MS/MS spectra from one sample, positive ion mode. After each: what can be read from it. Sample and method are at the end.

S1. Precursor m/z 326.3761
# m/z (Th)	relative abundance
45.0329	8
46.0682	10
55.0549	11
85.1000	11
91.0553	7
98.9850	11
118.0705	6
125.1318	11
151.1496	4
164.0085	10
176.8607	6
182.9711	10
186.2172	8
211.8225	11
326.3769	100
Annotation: Best ion formula, uncertain: C22H48N+. RT = 1072 s

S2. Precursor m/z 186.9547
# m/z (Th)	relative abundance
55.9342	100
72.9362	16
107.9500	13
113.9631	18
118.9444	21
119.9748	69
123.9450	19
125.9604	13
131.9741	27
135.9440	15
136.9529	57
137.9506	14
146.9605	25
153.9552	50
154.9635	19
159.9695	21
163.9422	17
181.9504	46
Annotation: Likely inorganic or metal-containing ion. RT = 1168 s

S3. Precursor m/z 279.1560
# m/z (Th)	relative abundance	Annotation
57.0697	34	C4H9+
67.0547	6	C5H7+
69.0682	7
70.0637	5
83.0871	7
84.0872	6
85.1013	7	C6H13+ loss of C10H10O4
93.0501	6
107.0832	10
109.1023	7
121.0284	9	C7H5O2+ loss of C9H18O2
137.1320	6	C10H17+ loss of C6H6O4
146.9481	6
147.1187	7
149.0225	100	C8H5O3+ loss of C8H18O
150.0264	13
213.9190	9
263.2353	10
Annotation: Best ion formula, uncertain: C16H23O4+. Likely class: Benzene and substituted derivatives. RT = 1208 s.
Chance of each structure for C16H22O4 [M+H]+: Dibutyl phthalate, CCCCOC(=O)c1ccccc1C(=O)OCCCC 0.11 | Diisobutyl phthalate, CC(C)COC(=O)c1ccccc1C(=O)OCC(C)C 0.05 | O=C1CCC2(CC1)OOC1(O2)C2CC3CC(C2)CC1C3 0.04 | something else 0.80

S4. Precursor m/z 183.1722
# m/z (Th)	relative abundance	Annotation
55.0541	21	C4H7+ loss of C8H16O
57.0330	14	C3H5O+ loss of C9H18
57.0701	100	C4H9+ loss of C8H14O
67.0544	32	C5H7+ loss of C7H16O
69.0698	15	C5H9+ loss of C7H14O
71.0850	12	C5H11+ loss of C7H12O
95.0842	25	C7H11+ loss of C5H12O
95.9892	14
96.9410	9
103.9492	13
109.0709	10
112.9672	9
117.0658	13
155.0636	9
155.0920	14
156.0786	10
160.9193	11
165.1021	13
Annotation: Best ion formula, uncertain: C12H23O+. A better scan would help confirm this. RT = 1213 s.
Chance of each structure for C12H24O2 [M+H-H2O]+: Dodecanoic acid, CCCCCCCCCCCC(=O)O 0.27 | something else 0.73

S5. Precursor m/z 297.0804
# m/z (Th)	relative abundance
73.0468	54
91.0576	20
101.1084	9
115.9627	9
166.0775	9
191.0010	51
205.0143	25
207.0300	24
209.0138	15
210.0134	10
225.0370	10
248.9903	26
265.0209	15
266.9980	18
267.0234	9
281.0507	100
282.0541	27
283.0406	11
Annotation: Likely siloxane background ion. RT = 1223 s

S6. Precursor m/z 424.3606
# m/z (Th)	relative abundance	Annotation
45.0332	42	C2H5O+
45.0421	12
67.0538	9	C5H7+
72.0891	12
89.0610	65
113.1070	15
119.0823	8
133.0863	79
144.0910	9
151.0975	25
152.0120	12
177.1152	21
177.1338	13
178.1140	9
208.0564	14
239.1480	100	C10H23O6+ loss of C12H27N
274.7996	9
351.2184	10
Annotation: Tentatively Laureth-5, CCCCCCCCCCCCOCCOCCOCCOCCOCCO or a related isomer (C22H46O6, [M+NH4]+). RT = 1294 s.
Chance of each structure for C22H46O6 [M+NH4]+: Laureth-5, CCCCCCCCCCCCOCCOCCOCCOCCOCCO 0.68 | something else 0.32

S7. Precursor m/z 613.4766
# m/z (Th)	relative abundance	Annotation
67.0536	12	C5H7+
81.0686	18	C6H9+
95.0846	33	C7H11+
107.0848	17	C8H11+
119.0855	32	C9H11+
121.1021	21	C9H13+
123.1149	18
133.0993	15
147.1147	10
149.1333	23	C11H17+
161.1308	10
162.8002	10
243.2062	13
261.2210	12	C18H29O+
275.1974	10
311.2298	9
335.2571	16	C21H35O3+
613.4821	100	precursor
Annotation: Best ion formula, uncertain: C39H65O5+. RT = 1319 s

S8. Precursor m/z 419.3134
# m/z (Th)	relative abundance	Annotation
45.0337	8	C2H5O+
71.0858	27	C5H11+
71.0982	7
84.9598	10
85.1004	17	C6H13+
99.0451	9
100.0765	9
109.0999	9	C8H13+
128.1519	6
133.0834	9
144.9765	7
149.0218	100	C8H5O3+
151.0471	12
151.0758	7	C9H11O2+
159.0502	6
170.9753	6
303.0762	6
417.1588	7
Annotation: Likely formula C26H42O4 ([M+H]+, ion C26H43O4+). RT = 1331 s.
Chance of each structure for C26H42O4 [M+H]+: Diisononyl phthalate, CC(C)CCCCCCOC(=O)c1ccccc1C(=O)OCCCCCCC(C)C 0.12 | CC(C)CCCCCCCCCCCOC(=O)c1ccccc1C(=O)OCC(C)C 0.03 | something else 0.85

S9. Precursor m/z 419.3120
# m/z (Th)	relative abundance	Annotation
71.0853	18	C5H11+
79.0540	8	C6H7+
82.9710	12
85.1004	25	C6H13+
92.9620	7
95.0841	9	C7H11+
107.0856	10	C8H11+
149.0230	100	C8H5O3+
151.0344	11
161.0268	8
198.0268	9
214.0275	8
260.0707	7
261.2220	8	C18H29O+ loss of C8H14O3
265.0374	8
315.1091	9
352.6732	9
357.2802	9	C24H37O2+ loss of C2H6O2
Annotation: Likely formula C26H42O4 ([M+H]+, ion C26H43O4+). A better scan would help confirm this. RT = 1360 s.
Chance of each structure for C26H42O4 [M+H]+: Diisononyl phthalate, CC(C)CCCCCCOC(=O)c1ccccc1C(=O)OCCCCCCC(C)C 0.09 | bis(3,4,5-trimethylhexyl) benzene-1,2-dicarboxylate, CC(C)C(C)C(C)CCOC(=O)c1ccccc1C(=O)OCCC(C)C(C)C(C)C 0.05 | Octyl decyl phthalate, CCCCCCCCCCOC(=O)c1ccccc1C(=O)OCCCCCCCC 0.04 | something else 0.82

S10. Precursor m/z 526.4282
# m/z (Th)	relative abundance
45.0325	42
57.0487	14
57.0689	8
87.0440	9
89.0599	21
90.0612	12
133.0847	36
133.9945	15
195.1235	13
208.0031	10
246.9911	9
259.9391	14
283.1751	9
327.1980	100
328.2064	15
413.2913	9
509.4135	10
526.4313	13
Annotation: Ion formula C27H60NO8+; adduct and structure open. A better scan would help confirm this. Some main peaks are unassigned, so the spectrum may be mixed. RT = 1368 s

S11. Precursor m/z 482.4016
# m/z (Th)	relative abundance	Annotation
45.0339	55	C2H5O+
57.0696	11	C4H9+
89.0599	100
89.0814	8
109.1003	9	C8H13+
131.0706	7	C6H11O3+
133.0846	62
135.0988	9
177.1121	25
178.1130	13
219.1611	8
221.1404	8
260.1076	8
283.1746	87	C12H27O7+ loss of C13H29N
284.1773	20
332.8051	7
351.1752	7
463.4459	9
Annotation: Likely formula C25H52O7 ([M+NH4]+, ion C25H56NO7+). RT = 1372 s.
Chance of each structure for C25H52O7 [M+NH4]+: CCCCCCCCCCCCCOCCOCCOCCOCCOCCOCCO 0.12 | CCCCCCCCCCCC(C)OCCOCCOCCOCCOCCOCCO (in silico) 0.07 | something else 0.81

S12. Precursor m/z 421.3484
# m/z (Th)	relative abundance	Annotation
45.0339	66	C2H5O+
46.0360	14
57.0694	41	C4H9+
71.0847	36	C5H11+
72.0892	13
85.0992	14
89.0595	91
102.9340	15
127.1482	13	C9H19+
129.0390	12
133.0850	100
149.0224	97
149.0620	13
150.0266	36
151.0959	22	C6H15O4+
168.1292	13
239.1478	38	C10H23O6+ loss of C13H26
279.8984	11
Annotation: Best ion formula, uncertain: C23H49O6+. RT = 1380 s.
Chance of each structure for C23H48O6 [M+H]+: 2-[2-[2-[2-(2-tridecoxyethoxy)ethoxy]ethoxy]ethoxy]ethanol, CCCCCCCCCCCCCOCCOCCOCCOCCOCCO 0.32 | something else 0.68

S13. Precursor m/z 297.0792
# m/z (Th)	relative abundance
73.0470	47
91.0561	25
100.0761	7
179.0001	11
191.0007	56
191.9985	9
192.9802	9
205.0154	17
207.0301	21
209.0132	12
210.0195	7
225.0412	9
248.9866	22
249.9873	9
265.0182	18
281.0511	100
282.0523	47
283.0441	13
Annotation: Likely siloxane background ion. RT = 1384 s

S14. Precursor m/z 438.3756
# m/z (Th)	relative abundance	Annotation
45.0328	39	C2H5O+
79.0537	14	C6H7+
81.0681	17
88.9645	13
89.0593	71
93.0705	11	C7H9+
98.1065	13
121.1033	13
130.9991	19
133.0847	58
149.9926	11
152.1024	10
191.0174	11
239.1479	100	C10H23O6+ loss of C13H29N
240.1508	13
286.1224	10
340.7657	15
411.1929	10
Annotation: Best ion formula, uncertain: C23H52NO6+. A better scan would help confirm this. RT = 1386 s.
Chance of each structure for C23H48O6 [M+NH4]+: 2-[2-[2-[2-(2-tridecoxyethoxy)ethoxy]ethoxy]ethoxy]ethanol, CCCCCCCCCCCCCOCCOCCOCCOCCOCCO 0.24 | something else 0.76

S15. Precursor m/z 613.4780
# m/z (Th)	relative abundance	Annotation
55.0533	8	C4H7+
67.0534	10	C5H7+
81.0697	14	C6H9+
83.0856	8	C6H11+
93.0696	23	C7H9+
95.0841	17	C7H11+
107.0846	12	C8H11+
109.1018	17	C8H13+
119.0857	8	C9H11+
123.1158	9	C9H15+
131.0853	13	C10H11+
135.1161	11	C10H15+
145.1015	10	C11H13+
147.1160	9	C11H15+
173.1301	10
187.1472	8	C14H19+
333.2434	10	C21H33O3+
613.4853	100	precursor
Annotation: Best ion formula, uncertain: C39H65O5+. RT = 1396 s

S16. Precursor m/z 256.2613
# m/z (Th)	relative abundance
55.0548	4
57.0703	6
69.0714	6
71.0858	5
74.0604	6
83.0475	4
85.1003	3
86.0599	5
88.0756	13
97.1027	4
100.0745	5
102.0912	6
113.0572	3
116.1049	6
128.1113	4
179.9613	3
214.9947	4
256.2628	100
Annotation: Likely Palmitamide, CCCCCCCCCCCCCCCC(N)=O or a close isomer (C16H33NO, [M+H]+). RT = 1400 s

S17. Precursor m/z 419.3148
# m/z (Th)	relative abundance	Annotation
71.0843	14	C5H11+
85.1028	7
95.0835	11
116.0361	7
121.0258	13
149.0226	100	C8H5O3+
150.0241	11
151.0760	13	C9H11O2+
172.0290	8
214.9188	7
215.0742	9
235.1109	5
238.0934	6
306.7632	6
311.0311	7
417.3782	16
Annotation: Likely formula C26H42O4 ([M+H]+, ion C26H43O4+). RT = 1405 s

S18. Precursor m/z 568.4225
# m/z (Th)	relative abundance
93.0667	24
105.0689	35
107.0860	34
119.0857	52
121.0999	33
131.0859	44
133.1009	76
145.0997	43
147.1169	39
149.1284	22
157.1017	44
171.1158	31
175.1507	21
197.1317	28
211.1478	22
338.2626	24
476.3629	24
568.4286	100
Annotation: By mass alone: 157.1017 C12H13+, 147.1169 C11H15+, 133.1009 C10H13+, 131.0859 C10H11+, 119.0857 C9H11+, 107.0860 C8H11+. Formula: undetermined. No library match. RT = 1431 s

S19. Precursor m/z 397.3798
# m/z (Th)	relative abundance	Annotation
57.0696	21	C4H9+
69.0690	24	C5H9+
81.0687	26	C6H9+
85.1015	23	C6H13+
91.0525	19
95.0840	23
105.0700	38	C8H9+
107.0894	20
111.1140	19
119.0848	50	C9H11+
121.0983	19
123.1166	18	C9H15+
133.1045	19
147.1175	100	C11H15+
149.1357	18
161.1321	84	C12H17+
261.2556	19	C19H33+ loss of C10H16
397.3810	88	precursor
Annotation: Ion formula C29H49+; adduct and structure open. A better scan would help confirm this. RT = 1432 s

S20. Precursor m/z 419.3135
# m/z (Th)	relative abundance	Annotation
45.0319	9
55.0543	16	C4H7+
57.0704	48	C4H9+
71.0863	23	C5H11+
85.1002	8	C6H13+
86.1058	14
107.0840	10	C8H11+
109.0995	10
122.0331	10
127.1621	11
129.1600	17
137.0972	9
149.0232	100	C8H5O3+
163.1277	10
167.0356	15
192.9386	10
223.1540	11
284.0784	11
Annotation: Likely formula C26H42O4 ([M+H]+, ion C26H43O4+). RT = 1445 s.
Chance of each structure for C26H42O4 [M+H]+: Maxacalcitol, C=C1C(=CC=C2CCCC3(C)C2CCC3C(C)OCCC(C)(C)O)CC(O)CC1O 0.13 | Diisononyl phthalate, CC(C)CCCCCCOC(=O)c1ccccc1C(=O)OCCCCCCC(C)C 0.09 | bis(4,6-dimethylheptyl) benzene-1,2-dicarboxylate, CC(C)CC(C)CCCOC(=O)c1ccccc1C(=O)OCCCC(C)CC(C)C 0.08 | bis(4,5-dimethylheptyl) benzene-1,2-dicarboxylate, CCC(C)C(C)CCCOC(=O)c1ccccc1C(=O)OCCCC(C)C(C)CC 0.06 | CCCCC(C)CCCOC(=O)c1ccccc1C(=O)OCCCCCCC(C)C 0.06 | something else 0.58

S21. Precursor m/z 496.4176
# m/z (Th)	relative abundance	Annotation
45.0335	38	C2H5O+
71.0837	13
85.0997	13	C6H13+
89.0600	100
90.0698	10
102.9839	9
123.0905	9
133.0900	10
133.1094	13
189.1277	12	C13H17O+
195.1246	20	C11H17NO2+•
283.1747	62	C12H27O7+
283.2065	12
283.2245	16
284.1806	9
319.3061	9
327.1983	10
496.4141	12	precursor
Annotation: Likely formula C26H54O7 ([M+NH4]+, ion C26H58NO7+). Likely class: Organooxygen compounds. RT = 1447 s.
Chance of each structure for C26H54O7 [M+NH4]+: 3,6,9,12,15,18-Hexaoxadotriacontan-1-ol, CCCCCCCCCCCCCCOCCOCCOCCOCCOCCOCCO 0.38 | CCCCCCCCOCCOCCOCCOCCOCCOCCOCCCCCC 0.03 | something else 0.59

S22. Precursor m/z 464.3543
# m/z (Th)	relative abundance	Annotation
57.0704	10	C4H9+
99.1159	6	C7H15+
171.1379	100	C10H19O2+
172.1398	11
464.3557	3	precursor
Annotation: Best ion formula, uncertain: C24H50NO7+. A better scan would help confirm this. RT = 1450 s.
Chance of each structure for C24H46O7 [M+NH4]+: Tetraethylene glycol di(2-ethylhexanoate), CCCCC(CC)C(=O)OCCOCCOCCOCCOC(=O)C(CC)CCCC 0.16 | 2-[2-[2-(2-octanoyloxyethoxy)ethoxy]ethoxy]ethyl octanoate, CCCCCCCC(=O)OCCOCCOCCOCCOC(=O)CCCCCCC 0.03 | something else 0.81

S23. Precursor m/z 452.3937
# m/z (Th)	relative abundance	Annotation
45.0328	35	C2H5O+
46.0379	6
57.0707	8	C4H9+
61.9253	9
87.0423	7
89.0597	33
90.0611	9
109.1032	8
133.0869	28
150.0009	7
152.1003	6
166.0176	8
177.1066	8
195.1129	9
195.1581	5
239.1491	100	C10H23O6+
240.1526	17
253.2138	5
Annotation: Likely formula C24H50O6 ([M+NH4]+, ion C24H54NO6+). Likely class: Organooxygen compounds. RT = 1450 s.
Chance of each structure for C24H50O6 [M+NH4]+: CCCCCCCCCCCCCCOCCOCCOCCOCCOCCO 0.43 | CCCCCCCOCCOCCOCCOCCOCCOCCCCCCC 0.10 | CCCCCCCCOCCOCCOCCOCCOCCOCCCCCC 0.03 | something else 0.44

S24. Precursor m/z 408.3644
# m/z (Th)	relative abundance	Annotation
45.0214	8
45.0419	10
57.0703	19	C4H9+
77.0035	8
79.0541	8	C6H7+
85.0986	9
89.0576	13
95.0831	10
100.9500	8
107.0711	8	C4H11O3+
115.0223	10
115.0582	14
115.0783	8
133.0847	19
177.1106	11
195.1218	100	C8H19O5+
195.1576	8
254.9152	10
Annotation: Likely formula C22H46O5 ([M+NH4]+, ion C22H50NO5+). A better scan would help confirm this. RT = 1452 s.
Chance of each structure for C22H46O5 [M+NH4]+: 2-[2-[2-(2-tetradecoxyethoxy)ethoxy]ethoxy]ethanol, CCCCCCCCCCCCCCOCCOCCOCCOCCO 0.24 | something else 0.76

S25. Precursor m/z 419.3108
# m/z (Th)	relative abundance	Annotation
57.0692	22	C4H9+
57.0842	9
58.0846	8
71.0861	19	C5H11+
72.0906	7
81.9719	9
115.9625	7
126.9732	9
127.1537	6
149.0231	100	C8H5O3+
149.0705	11
150.0257	6
153.0553	7	C8H9O3+
215.1382	6
293.1724	6	C17H25O4+ loss of C9H18
362.7524	12
401.2560	7
417.3414	7
Annotation: Best ion formula, uncertain: C26H43O4+. RT = 1487 s

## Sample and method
Organism or sample type: Nepenthes x ventrata
Mass spectrometer: Bruker Daltonics maXis series
Preparation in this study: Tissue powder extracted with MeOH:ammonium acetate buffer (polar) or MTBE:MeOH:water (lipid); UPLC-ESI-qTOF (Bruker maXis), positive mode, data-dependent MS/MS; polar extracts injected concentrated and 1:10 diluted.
Sample metadata: method: diluted 1:10 injection, positive mode; material: pitcher tissue; treatment: fed Drosophila melanogaster; time: 72 h; extract: polar (methanol buffer)
Project: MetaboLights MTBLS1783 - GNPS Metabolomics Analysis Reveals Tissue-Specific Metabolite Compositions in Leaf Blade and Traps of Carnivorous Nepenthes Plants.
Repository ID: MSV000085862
